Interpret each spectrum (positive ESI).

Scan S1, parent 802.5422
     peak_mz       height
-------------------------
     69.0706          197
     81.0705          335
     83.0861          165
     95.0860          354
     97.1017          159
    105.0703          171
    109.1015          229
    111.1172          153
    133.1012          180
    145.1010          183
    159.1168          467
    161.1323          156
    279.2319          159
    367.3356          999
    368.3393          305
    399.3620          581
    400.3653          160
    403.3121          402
Low-mass fragments fit 133.1012 C10H13+, 111.1172 C8H15+, 109.1015 C8H13+, 105.0703 C8H9+, 97.1017 C7H13+, 95.0860 C7H11+, 83.0861 C6H11+, 81.0705 C6H9+, 69.0706 C5H9+. Retention 754 s.

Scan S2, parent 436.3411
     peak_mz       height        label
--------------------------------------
     57.0707           80      C4H9+
     71.0862          177     C5H11+
     88.1126           28
    113.1328           26
    149.0234          999    C8H5O3+
    150.0268           50
    167.0339          185    C8H7O4+
    279.1586           53  C16H23O4+
Likely formula C26H42O4 ([M+NH4]+, ion C26H46NO4+). Class: Benzene and substituted derivatives. Retention 745 s.
Ranked candidates for C26H42O4 [M+NH4]+: Dinonyl phthalate, CCCCCCCCCOC(=O)c1ccccc1C(=O)OCCCCCCCCC (0.11); Octyl decyl phthalate, CCCCCCCCCCOC(=O)c1ccccc1C(=O)OCCCCCCCC (0.05); 1-O-heptyl 2-O-undecyl benzene-1,2-dicarboxylate, CCCCCCCCCCCOC(=O)c1ccccc1C(=O)OCCCCCCC (0.04); bis(2-ethylheptyl) benzene-1,2-dicarboxylate, CCCCCC(CC)COC(=O)c1ccccc1C(=O)OCC(CC)CCCCC (0.03); something else (0.77)

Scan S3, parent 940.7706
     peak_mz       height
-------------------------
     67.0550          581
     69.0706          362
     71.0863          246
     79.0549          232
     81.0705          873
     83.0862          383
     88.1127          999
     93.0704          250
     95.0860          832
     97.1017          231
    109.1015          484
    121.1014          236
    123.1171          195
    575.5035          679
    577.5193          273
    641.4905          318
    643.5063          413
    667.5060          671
Low-mass fragments fit 123.1171 C9H15+, 121.1014 C9H13+, 109.1015 C8H13+, 97.1017 C7H13+, 95.0860 C7H11+, 93.0704 C7H9+, 88.1127 C5H14N+, 83.0862 C6H11+, 81.0705 C6H9+, 79.0549 C6H7+, 71.0863 C5H11+, 69.0706 C5H9+, 67.0550 C5H7+. Retention 754 s.

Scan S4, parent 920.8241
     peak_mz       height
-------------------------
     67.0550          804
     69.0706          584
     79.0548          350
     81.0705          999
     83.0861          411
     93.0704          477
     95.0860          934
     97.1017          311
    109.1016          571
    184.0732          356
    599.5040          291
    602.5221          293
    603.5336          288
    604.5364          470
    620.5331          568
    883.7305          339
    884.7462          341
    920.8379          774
Low-mass fragments fit 109.1016 C8H13+, 97.1017 C7H13+, 95.0860 C7H11+, 93.0704 C7H9+, 83.0861 C6H11+, 81.0705 C6H9+, 79.0548 C6H7+, 69.0706 C5H9+, 67.0550 C5H7+. Retention 750 s.

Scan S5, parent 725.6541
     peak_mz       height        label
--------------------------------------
     59.0612          999    C2H7N2+
     60.0645           30
     95.0861           36
    109.1015           33
    135.1169           28
    147.1167           38
    161.1323           36
    369.3511          224
    370.3547          107
Best ion formula, uncertain: C47H85N2O3+. Another ion of the same compound would help confirm this. Retention 755 s.

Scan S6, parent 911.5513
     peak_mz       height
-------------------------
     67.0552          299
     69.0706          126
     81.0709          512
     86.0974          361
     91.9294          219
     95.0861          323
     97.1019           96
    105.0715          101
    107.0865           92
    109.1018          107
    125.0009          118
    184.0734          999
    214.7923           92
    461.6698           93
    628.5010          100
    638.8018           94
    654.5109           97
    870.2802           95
Low-mass fragments fit 109.1018 C8H13+, 107.0865 C8H11+, 97.1019 C7H13+, 95.0861 C7H11+, 86.0974 C5H12N+, 81.0709 C6H9+, 69.0706 C5H9+, 67.0552 C5H7+. Retention 752 s.

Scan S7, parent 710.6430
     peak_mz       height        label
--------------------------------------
     59.0611          348
     81.0706          375      C6H9+
     83.0863          143     C6H11+
     88.1126          225
     95.0861          299     C7H11+
    105.0706          104      C8H9+
    109.1016          112     C8H13+
    119.0862          102     C9H11+
    135.1172          122    C10H15+
    147.1167          382    C11H15+
    149.1325          138    C11H17+
    161.1323          314    C12H17+
    343.2227           89
    367.3351          131    C27H43+
    368.3375          127
    369.3515          999    C27H45+
    370.3550          542
    710.6453          426 C47H84NO3+ (precursor)
Best ion formula, uncertain: C47H84NO3+. Class: Steroids and steroid derivatives. Retention 746 s.

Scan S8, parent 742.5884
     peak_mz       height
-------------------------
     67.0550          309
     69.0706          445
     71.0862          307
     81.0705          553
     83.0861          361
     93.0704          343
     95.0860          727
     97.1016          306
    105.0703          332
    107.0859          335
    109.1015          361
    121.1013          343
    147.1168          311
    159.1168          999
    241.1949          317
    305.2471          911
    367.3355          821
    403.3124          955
Low-mass fragments fit 147.1168 C11H15+, 121.1013 C9H13+, 109.1015 C8H13+, 107.0859 C8H11+, 105.0703 C8H9+, 97.1016 C7H13+, 95.0860 C7H11+, 93.0704 C7H9+, 83.0861 C6H11+, 81.0705 C6H9+, 71.0862 C5H11+, 69.0706 C5H9+, 67.0550 C5H7+. Candidate ion formulas, none certain: C46H81NO4P+ (score 0.12, explains 100%). Retention 746 s.

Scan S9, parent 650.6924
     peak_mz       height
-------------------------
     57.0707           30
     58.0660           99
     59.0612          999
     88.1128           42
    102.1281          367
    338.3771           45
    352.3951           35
Low-mass fragments fit 102.1281 C6H16N+, 59.0612 C2H7N2+, 58.0660 C3H8N+. Candidate ion formulas, none certain: C42H88N3O+ (score 0.19, explains 93%). Retention 748 s.

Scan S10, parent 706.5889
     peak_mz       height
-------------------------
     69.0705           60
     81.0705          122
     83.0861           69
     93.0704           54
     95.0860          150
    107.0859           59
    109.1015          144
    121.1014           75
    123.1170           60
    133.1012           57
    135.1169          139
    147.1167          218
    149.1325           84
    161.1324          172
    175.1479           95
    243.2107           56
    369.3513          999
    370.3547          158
Low-mass fragments fit 149.1325 C11H17+, 135.1169 C10H15+, 133.1012 C10H13+, 123.1170 C9H15+, 121.1014 C9H13+, 109.1015 C8H13+, 107.0859 C8H11+, 95.0860 C7H11+, 93.0704 C7H9+, 83.0861 C6H11+, 81.0705 C6H9+, 69.0705 C5H9+. Candidate ion formulas, none certain: C50H76NO+ (score 0.14, explains 94%). Retention 755 s.

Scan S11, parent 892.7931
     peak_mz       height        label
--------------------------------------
     67.0550          443      C5H7+
     69.0706          418      C5H9+
     71.0862          289     C5H11+
     81.0705          577      C6H9+
     83.0861          397     C6H11+
     85.1018          152     C6H13+
     93.0704          217      C7H9+
     95.0860          709     C7H11+
     97.1017          267     C7H13+
    109.1015          415     C8H13+
    121.1014          192     C9H13+
    575.5038          223  C37H67O4+
    577.5190          999  C37H69O4+
    578.5225          251
    593.5143          391  C37H69O5+
    601.5186          299
    619.5296          618  C39H71O5+
    620.5321          161
Likely formula C55H102O7 ([M+NH4]+, ion C55H106NO7+). Class: Glycerolipids. Retention 752 s.

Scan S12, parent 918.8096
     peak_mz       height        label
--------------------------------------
     67.0549          713      C5H7+
     69.0706          506      C5H9+
     71.0863          318     C5H11+
     81.0705          884      C6H9+
     83.0862          487     C6H11+
     93.0703          285      C7H9+
     95.0860          935     C7H11+
     97.1017          350     C7H13+
    107.0861          212     C8H11+
    109.1015          506     C8H13+
    121.1015          300     C9H13+
    123.1171          235     C9H15+
    135.1168          241    C10H15+
    601.5195          385  C39H69O4+
    603.5348          999  C39H71O4+
    604.5361          205
    619.5286          927  C39H71O5+
    883.7401          271
Best ion formula, uncertain: C57H108NO7+. Retention 754 s.

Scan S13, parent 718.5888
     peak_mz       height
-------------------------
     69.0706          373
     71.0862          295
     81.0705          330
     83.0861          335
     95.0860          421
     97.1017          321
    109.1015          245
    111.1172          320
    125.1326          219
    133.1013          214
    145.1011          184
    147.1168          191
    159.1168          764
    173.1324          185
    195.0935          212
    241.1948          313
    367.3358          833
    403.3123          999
Low-mass fragments fit 147.1168 C11H15+, 133.1013 C10H13+, 125.1326 C9H17+, 111.1172 C8H15+, 109.1015 C8H13+, 97.1017 C7H13+, 95.0860 C7H11+, 83.0861 C6H11+, 81.0705 C6H9+, 71.0862 C5H11+, 69.0706 C5H9+. Candidate ion formulas, none certain: C44H81NO4P+ (score 0.15, explains 100%). Retention 755 s.

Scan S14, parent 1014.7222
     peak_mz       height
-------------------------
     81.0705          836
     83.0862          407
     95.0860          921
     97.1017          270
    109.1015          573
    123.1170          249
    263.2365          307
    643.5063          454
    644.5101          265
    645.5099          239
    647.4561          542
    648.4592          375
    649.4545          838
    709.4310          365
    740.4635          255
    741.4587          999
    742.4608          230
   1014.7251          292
Low-mass fragments fit 123.1170 C9H15+, 109.1015 C8H13+, 97.1017 C7H13+, 95.0860 C7H11+, 83.0862 C6H11+, 81.0705 C6H9+. Retention 754 s.

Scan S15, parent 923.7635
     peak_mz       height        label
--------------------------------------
     67.0550           74      C5H7+
     69.0705           47      C5H9+
     71.0861           31     C5H11+
     74.0971          124
     81.0704          104      C6H9+
     83.0859           55     C6H11+
     93.0704           41      C7H9+
     95.0859          103     C7H11+
     97.1016           27     C7H13+
    107.0861           29     C8H11+
    109.1016           49     C8H13+
    121.1015           41     C9H13+
    184.0735           41
    321.2392          139 C18H34NaO3+
    625.5143           26 C39H70NaO4+
    641.5106          183 C39H70NaO5+
    642.5149           45
    923.7663          999 C57H104NaO7+ (precursor)
Best ion formula, uncertain: C57H104NaO7+. Retention 752 s.

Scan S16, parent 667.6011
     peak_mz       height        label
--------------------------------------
     69.0706          103      C5H9+
     81.0705          320      C6H9+
     83.0861          121     C6H11+
     93.0703           78      C7H9+
     95.0860          238     C7H11+
     97.1016           85     C7H13+
    107.0859           87     C8H11+
    109.1015          219     C8H13+
    121.1014           94     C9H13+
    123.1171           92     C9H15+
    133.1012           97    C10H13+
    135.1169          169    C10H15+
    147.1168          293    C11H15+
    149.1324           83    C11H17+
    161.1323          235    C12H17+
    175.1481          107    C13H19+
    369.3514          999    C27H45+
    370.3547          192
Likely the lipid CE 18:1;O (C45H78O3, [M+H]+). Retention 751 s.

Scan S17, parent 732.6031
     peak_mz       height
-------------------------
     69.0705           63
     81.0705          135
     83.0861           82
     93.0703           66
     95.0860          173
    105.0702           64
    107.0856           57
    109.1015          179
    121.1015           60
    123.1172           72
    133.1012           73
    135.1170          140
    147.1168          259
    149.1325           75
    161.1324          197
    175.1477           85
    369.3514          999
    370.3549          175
Low-mass fragments fit 149.1325 C11H17+, 135.1170 C10H15+, 133.1012 C10H13+, 123.1172 C9H15+, 121.1015 C9H13+, 109.1015 C8H13+, 107.0856 C8H11+, 105.0702 C8H9+, 95.0860 C7H11+, 93.0703 C7H9+, 83.0861 C6H11+, 81.0705 C6H9+, 69.0705 C5H9+. Retention 753 s.

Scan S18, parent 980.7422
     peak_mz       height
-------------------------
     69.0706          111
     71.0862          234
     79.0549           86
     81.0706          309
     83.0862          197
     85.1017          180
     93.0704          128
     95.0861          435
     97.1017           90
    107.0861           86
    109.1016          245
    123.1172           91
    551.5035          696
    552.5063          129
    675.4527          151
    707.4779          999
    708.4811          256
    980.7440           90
Low-mass fragments fit 123.1172 C9H15+, 109.1016 C8H13+, 107.0861 C8H11+, 97.1017 C7H13+, 95.0861 C7H11+, 93.0704 C7H9+, 85.1017 C6H13+, 83.0862 C6H11+, 81.0706 C6H9+, 79.0549 C6H7+, 71.0862 C5H11+, 69.0706 C5H9+. Retention 748 s.

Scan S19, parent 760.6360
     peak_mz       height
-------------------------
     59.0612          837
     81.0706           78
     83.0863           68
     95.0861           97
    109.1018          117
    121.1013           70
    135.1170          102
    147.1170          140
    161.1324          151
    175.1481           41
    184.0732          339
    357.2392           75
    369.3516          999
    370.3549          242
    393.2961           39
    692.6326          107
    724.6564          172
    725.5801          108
Low-mass fragments fit 147.1170 C11H15+, 135.1170 C10H15+, 121.1013 C9H13+, 109.1018 C8H13+, 95.0861 C7H11+, 83.0863 C6H11+, 81.0706 C6H9+, 59.0612 C2H7N2+. Retention 746 s.

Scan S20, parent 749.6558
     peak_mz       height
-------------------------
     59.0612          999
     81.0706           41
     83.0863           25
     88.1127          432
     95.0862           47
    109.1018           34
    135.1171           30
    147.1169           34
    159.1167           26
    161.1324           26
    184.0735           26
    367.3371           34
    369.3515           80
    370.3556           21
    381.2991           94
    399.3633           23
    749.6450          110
Low-mass fragments fit 88.1127 C5H14N+, 59.0612 C2H7N2+. Retention 748 s.

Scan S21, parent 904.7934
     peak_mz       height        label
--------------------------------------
     67.0550          498      C5H7+
     69.0706          329      C5H9+
     71.0862          285     C5H11+
     79.0549          357      C6H7+
     81.0704          687      C6H9+
     83.0861          307     C6H11+
     93.0704          551      C7H9+
     95.0860          745     C7H11+
    107.0859          363     C8H11+
    109.1015          319     C8H13+
    121.1013          365     C9H13+
    135.1168          312    C10H15+
    243.2104          363    C18H27+
    261.2209          999   C18H29O+
    573.4872          546  C37H65O4+
    577.5189          591  C37H69O4+
    599.5032          623
    855.7433          491 C55H99O6+ (loss of CH7NO)
Best ion formula, uncertain: C56H106NO7+. Retention 752 s.

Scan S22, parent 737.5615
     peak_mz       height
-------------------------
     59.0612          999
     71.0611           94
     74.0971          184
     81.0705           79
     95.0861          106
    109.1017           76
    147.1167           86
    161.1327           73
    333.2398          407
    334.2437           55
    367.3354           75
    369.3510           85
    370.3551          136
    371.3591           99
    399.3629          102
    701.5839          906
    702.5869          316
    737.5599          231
Low-mass fragments fit 161.1327 C12H17+, 109.1017 C8H13+, 95.0861 C7H11+, 81.0705 C6H9+, 74.0971 C4H12N+, 71.0611 C3H7N2+, 59.0612 C2H7N2+. Retention 749 s.

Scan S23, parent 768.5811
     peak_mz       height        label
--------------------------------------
     69.0706          226      C5H9+
     71.0862          171     C5H11+
     81.0705          400      C6H9+
     83.0862          175     C6H11+
     88.1126          139
     95.0860          280     C7H11+
     97.1016          196     C7H13+
    102.1282          159
    109.1015          209     C8H13+
    111.1172          202     C8H15+
    133.1014          192    C10H13+
    145.1012          149    C11H13+
    159.1168          241    C12H15+
    241.1949          192    C18H25+
    367.3357          999    C27H43+
    368.3389          224
    385.3464          551   C27H45O+
    403.3128          196
Best ion formula, uncertain: C40H82NO12+. This spectrum alone may not be enough to confirm it. Retention 747 s.
Ranked candidates for C40H78O12 [M+NH4]+: CCCCCCCCCCCC(=O)OCCOCCOCCOCCOCCOCCOCCOCCOCCOC(=O)CCCCCCCCC (0.23); something else (0.77)

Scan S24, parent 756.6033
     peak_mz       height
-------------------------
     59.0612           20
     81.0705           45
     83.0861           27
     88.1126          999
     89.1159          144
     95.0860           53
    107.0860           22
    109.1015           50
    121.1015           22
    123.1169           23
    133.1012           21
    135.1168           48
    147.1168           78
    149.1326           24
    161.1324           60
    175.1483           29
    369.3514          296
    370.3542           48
Low-mass fragments fit 109.1015 C8H13+, 95.0860 C7H11+, 88.1126 C5H14N+. Retention 751 s.

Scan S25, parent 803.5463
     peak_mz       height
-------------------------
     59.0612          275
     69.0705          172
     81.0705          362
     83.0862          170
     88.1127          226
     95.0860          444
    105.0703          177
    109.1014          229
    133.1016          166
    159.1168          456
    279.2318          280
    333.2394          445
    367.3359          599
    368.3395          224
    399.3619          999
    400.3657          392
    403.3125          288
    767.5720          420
Precursor loses HCl to 767.5720. Low-mass fragments fit 133.1016 C10H13+, 109.1014 C8H13+, 105.0703 C8H9+, 95.0860 C7H11+, 88.1127 C5H14N+, 83.0862 C6H11+, 81.0705 C6H9+, 69.0705 C5H9+, 59.0612 C2H7N2+. Retention 749 s.

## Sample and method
Organism: Homo sapiens
Preparation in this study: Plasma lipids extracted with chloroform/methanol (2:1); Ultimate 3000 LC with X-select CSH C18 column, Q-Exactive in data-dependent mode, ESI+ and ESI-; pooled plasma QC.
Extract: chloroform/methanol (2:1)
Material: plasma
Title: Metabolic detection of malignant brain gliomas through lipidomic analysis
